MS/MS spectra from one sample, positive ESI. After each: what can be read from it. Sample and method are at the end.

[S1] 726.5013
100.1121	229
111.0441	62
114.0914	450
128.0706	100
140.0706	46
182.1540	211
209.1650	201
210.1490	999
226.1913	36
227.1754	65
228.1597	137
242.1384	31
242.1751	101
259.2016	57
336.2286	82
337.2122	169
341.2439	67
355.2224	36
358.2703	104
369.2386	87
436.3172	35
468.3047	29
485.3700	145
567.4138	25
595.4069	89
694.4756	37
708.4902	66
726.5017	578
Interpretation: Low-mass fragments fit 128.0706 C6H10NO2+, 114.0914 C6H12NO+, 111.0441 C6H7O2+, 100.1121 C6H14N+. Elutes at 371 s.

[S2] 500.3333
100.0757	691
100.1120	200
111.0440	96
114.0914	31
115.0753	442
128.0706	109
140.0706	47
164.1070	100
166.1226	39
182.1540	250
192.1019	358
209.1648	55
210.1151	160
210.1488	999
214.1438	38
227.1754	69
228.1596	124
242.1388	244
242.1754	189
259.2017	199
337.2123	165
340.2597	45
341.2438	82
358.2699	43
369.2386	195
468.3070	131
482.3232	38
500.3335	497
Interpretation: C25H46N3O7+; most likely C25H45N3O7 as [M+H]+. No structure assigned. Elutes at 372 s.
Peak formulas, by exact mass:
- m/z 500.3335 C25H46N3O7+ (precursor)
- m/z 468.3070 C24H42N3O6+
- m/z 369.2386 C19H33N2O5+
- m/z 358.2699 C18H36N3O4+
- m/z 341.2438 C18H33N2O4+
- m/z 340.2597 C18H34N3O3+
- m/z 337.2123 C18H29N2O4+
- m/z 259.2017 C13H27N2O3+
- m/z 242.1754 C13H24NO3+
- m/z 242.1388 C12H20NO4+
- m/z 228.1596 C12H22NO3+
- m/z 227.1754 C12H23N2O2+
- m/z 210.1488 C12H20NO2+
- m/z 210.1151 C14H14N2+•
- m/z 209.1648 C12H21N2O+
- m/z 192.1019 C11H14NO2+
- m/z 182.1540 C11H20NO+
- m/z 164.1070 C10H14NO+
- m/z 140.0706 C7H10NO2+
- m/z 128.0706 C6H10NO2+
- m/z 115.0753 C6H11O2+
- m/z 111.0440 C6H7O2+
- m/z 100.1120 C6H14N+
- m/z 100.0757 C5H10NO+

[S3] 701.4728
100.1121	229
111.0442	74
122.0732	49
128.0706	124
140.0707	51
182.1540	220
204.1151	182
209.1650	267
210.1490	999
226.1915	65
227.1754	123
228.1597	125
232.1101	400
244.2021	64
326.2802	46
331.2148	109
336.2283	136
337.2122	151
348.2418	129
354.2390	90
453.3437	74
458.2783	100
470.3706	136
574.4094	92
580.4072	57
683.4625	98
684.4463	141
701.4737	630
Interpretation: Candidate ion formulas, none certain: C40H65N2O8+ (96% of fragment height). Top candidate: [M+H]+ of C40H64N2O8. If C40H65N2O8+: fragment formulas: 684.4463 C40H62NO8+, 683.4625 C40H63N2O7+, 574.4094 C34H56NO6+, 453.3437 C23H49O8+, 337.2122 C18H29N2O4+, 228.1597 C12H22NO3+, 227.1754 C12H23N2O2+, 210.1490 C12H20NO2+, 209.1650 C12H21N2O+, 182.1540 C11H20NO+, 140.0707 C7H10NO2+, 128.0706 C6H10NO2+, 111.0442 C6H7O2+, 100.1121 C6H14N+. Mass differences fit NH3 to 684.4463. Elutes at 379 s.

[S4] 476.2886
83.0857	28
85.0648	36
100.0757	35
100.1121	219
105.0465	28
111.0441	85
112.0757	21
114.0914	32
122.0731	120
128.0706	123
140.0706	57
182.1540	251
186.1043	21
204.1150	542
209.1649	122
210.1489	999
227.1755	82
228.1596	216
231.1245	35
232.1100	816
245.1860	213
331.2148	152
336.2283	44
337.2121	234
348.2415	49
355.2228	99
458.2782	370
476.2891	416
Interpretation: Candidate ion formulas, none certain: C27H39N3NaO3+ (100% of fragment height). Mass differences fit H2O to 458.2782. Low-mass fragments fit 140.0706 C7H10NO2+, 128.0706 C6H10NO2+, 111.0441 C6H7O2+, 100.1121 C6H14N+. Elutes at 384 s.

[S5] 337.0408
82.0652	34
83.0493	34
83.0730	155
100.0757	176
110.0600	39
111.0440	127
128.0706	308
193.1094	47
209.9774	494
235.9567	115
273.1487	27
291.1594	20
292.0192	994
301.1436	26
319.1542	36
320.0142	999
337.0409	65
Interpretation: Candidate ion formulas, none certain: C15H14ClN2O3S+ (79% of fragment height); C8H15N2NaO9P+ (79% of fragment height). Top candidate: [M+H]+ of C15H13ClN2O3S. If C15H14ClN2O3S+: fragments: 320.0142 C15H11ClNO3S+, 292.0192 C14H11ClNO2S+, 209.9774 C9H5ClNOS+, 128.0706 C6H10NO2+, 111.0440 C6H7O2+, 100.0757 C5H10NO+. Mass differences fit NH3 to 320.0142, CH3NO to 292.0192. Elutes at 385 s.

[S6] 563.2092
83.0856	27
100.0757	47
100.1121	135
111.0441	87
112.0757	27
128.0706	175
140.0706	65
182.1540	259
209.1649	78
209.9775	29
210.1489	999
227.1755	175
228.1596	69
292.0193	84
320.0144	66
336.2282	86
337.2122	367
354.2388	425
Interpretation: Low-mass fragments fit 140.0706 C7H10NO2+, 128.0706 C6H10NO2+, 111.0441 C6H7O2+, 100.1121 C6H14N+. Elutes at 386 s.

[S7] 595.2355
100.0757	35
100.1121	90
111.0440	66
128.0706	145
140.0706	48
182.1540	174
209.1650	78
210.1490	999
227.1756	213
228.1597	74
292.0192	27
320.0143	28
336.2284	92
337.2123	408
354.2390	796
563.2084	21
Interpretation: Candidate ion formulas, none certain: C24H39N2O15+ (95% of fragment height). Low-mass fragments fit 128.0706 C6H10NO2+, 111.0440 C6H7O2+, 100.1121 C6H14N+. Elutes at 387 s.

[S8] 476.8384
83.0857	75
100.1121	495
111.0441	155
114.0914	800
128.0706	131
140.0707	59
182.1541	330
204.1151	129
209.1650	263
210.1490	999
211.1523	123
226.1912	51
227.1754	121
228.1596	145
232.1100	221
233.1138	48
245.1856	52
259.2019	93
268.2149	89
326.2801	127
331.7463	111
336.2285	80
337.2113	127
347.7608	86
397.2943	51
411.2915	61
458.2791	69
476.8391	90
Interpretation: Low-mass fragments fit 140.0707 C7H10NO2+, 128.0706 C6H10NO2+, 114.0914 C6H12NO+, 111.0441 C6H7O2+, 100.1121 C6H14N+, 83.0857 C6H11+. Elutes at 387 s.

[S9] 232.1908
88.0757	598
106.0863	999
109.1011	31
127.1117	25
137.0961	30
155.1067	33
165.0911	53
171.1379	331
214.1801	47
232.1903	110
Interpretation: Tentatively N,N-bis(2-hydroxyethyl)octanamide, CCCCCCCC(=O)N(CCO)CCO (C12H25NO3, [M+H]+). Class: Fatty Acyls. Elutes at 393 s.
Peak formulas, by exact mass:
- m/z 232.1903 C12H26NO3+ (precursor)
- m/z 214.1801 C12H24NO2+
- m/z 171.1379 C10H19O2+
- m/z 106.0863 C4H12NO2+
- m/z 88.0757 C4H10NO+
Chance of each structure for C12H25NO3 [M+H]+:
- N,N-bis(2-hydroxyethyl)octanamide, CCCCCCCC(=O)N(CCO)CCO: 0.61
- not listed: 0.39

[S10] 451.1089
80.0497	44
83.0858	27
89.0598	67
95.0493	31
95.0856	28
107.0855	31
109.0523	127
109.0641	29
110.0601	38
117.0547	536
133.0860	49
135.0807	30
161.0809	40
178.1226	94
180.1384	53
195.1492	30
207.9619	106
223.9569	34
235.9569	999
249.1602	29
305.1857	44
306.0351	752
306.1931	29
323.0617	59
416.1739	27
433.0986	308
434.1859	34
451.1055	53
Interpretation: Candidate ion formulas, none certain: C21H24ClN2O5S+ (94% of fragment height). Mass differences fit H2O to 433.0986. Low-mass fragments fit 117.0547 C5H9O3+, 89.0598 C4H9O2+. Elutes at 393 s.

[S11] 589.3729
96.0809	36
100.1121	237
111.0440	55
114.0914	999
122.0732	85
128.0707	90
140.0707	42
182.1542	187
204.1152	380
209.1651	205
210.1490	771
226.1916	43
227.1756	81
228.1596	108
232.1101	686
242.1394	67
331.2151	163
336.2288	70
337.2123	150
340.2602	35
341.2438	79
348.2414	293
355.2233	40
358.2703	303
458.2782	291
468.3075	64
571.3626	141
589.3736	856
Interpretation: Mass differences fit H2O to 571.3626. Low-mass fragments fit 128.0707 C6H10NO2+, 114.0914 C6H12NO+, 111.0440 C6H7O2+, 100.1121 C6H14N+. Elutes at 397 s.

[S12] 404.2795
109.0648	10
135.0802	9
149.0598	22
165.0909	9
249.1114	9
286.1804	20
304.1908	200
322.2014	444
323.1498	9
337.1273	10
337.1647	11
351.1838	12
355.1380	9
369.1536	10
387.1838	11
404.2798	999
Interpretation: Tentative composition C24H38NO4+. Elutes at 401 s.
Peak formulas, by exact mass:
- m/z 404.2798 C24H38NO4+ (precursor)
- m/z 322.2014 C18H28NO4+
- m/z 304.1908 C18H26NO3+
- m/z 286.1804 C18H24NO2+
- m/z 149.0598 C9H9O2+

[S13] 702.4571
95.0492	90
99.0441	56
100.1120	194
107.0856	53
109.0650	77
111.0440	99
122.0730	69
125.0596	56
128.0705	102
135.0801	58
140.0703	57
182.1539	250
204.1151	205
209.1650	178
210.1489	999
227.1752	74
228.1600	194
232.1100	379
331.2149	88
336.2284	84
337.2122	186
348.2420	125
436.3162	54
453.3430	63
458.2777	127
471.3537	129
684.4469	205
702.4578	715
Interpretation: Mass differences fit H2O to 684.4469. Low-mass fragments fit 140.0703 C7H10NO2+, 135.0801 C9H11O+, 128.0705 C6H10NO2+, 125.0596 C7H9O2+, 111.0440 C6H7O2+, 109.0650 C7H9O+, 107.0856 C8H11+, 100.1120 C6H14N+, 99.0441 C5H7O2+, 95.0492 C6H7O+. Elutes at 405 s.

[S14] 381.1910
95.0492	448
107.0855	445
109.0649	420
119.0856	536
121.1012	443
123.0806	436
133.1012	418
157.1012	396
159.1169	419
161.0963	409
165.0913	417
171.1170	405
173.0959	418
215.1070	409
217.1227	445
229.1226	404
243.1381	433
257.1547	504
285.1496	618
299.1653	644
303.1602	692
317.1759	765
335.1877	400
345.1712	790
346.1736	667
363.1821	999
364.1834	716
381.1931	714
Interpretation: C20H29O7+; most likely C20H28O7 as [M+H]+. No structure assigned. Elutes at 408 s.
Peak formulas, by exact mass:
- m/z 381.1931 C20H29O7+ (precursor)
- m/z 317.1759 C19H25O4+
- m/z 303.1602 C18H23O4+
- m/z 243.1381 C16H19O2+
- m/z 229.1226 C15H17O2+
- m/z 217.1227 C14H17O2+
- m/z 215.1070 C14H15O2+
- m/z 173.0959 C12H13O+
- m/z 171.1170 C13H15+
- m/z 165.0913 C10H13O2+
- m/z 161.0963 C11H13O+
- m/z 159.1169 C12H15+
- m/z 157.1012 C12H13+
- m/z 133.1012 C10H13+
- m/z 123.0806 C8H11O+
- m/z 121.1012 C9H13+
- m/z 119.0856 C9H11+
- m/z 109.0649 C7H9O+
- m/z 107.0855 C8H11+
- m/z 95.0492 C6H7O+

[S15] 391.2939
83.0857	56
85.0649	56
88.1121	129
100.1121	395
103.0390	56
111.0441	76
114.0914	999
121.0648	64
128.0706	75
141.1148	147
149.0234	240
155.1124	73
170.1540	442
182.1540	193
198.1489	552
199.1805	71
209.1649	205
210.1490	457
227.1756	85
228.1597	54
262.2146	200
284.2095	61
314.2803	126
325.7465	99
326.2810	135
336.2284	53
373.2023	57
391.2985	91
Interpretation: Low-mass fragments fit 170.1540 C10H20NO+, 128.0706 C6H10NO2+, 121.0648 C8H9O+, 114.0914 C6H12NO+, 111.0441 C6H7O2+, 103.0390 C4H7O3+, 100.1121 C6H14N+, 88.1121 C5H14N+, 85.0649 C5H9O+, 83.0857 C6H11+. Elutes at 412 s.

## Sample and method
Source given for the study: environmental samples
Instrument: Q Exactive
Study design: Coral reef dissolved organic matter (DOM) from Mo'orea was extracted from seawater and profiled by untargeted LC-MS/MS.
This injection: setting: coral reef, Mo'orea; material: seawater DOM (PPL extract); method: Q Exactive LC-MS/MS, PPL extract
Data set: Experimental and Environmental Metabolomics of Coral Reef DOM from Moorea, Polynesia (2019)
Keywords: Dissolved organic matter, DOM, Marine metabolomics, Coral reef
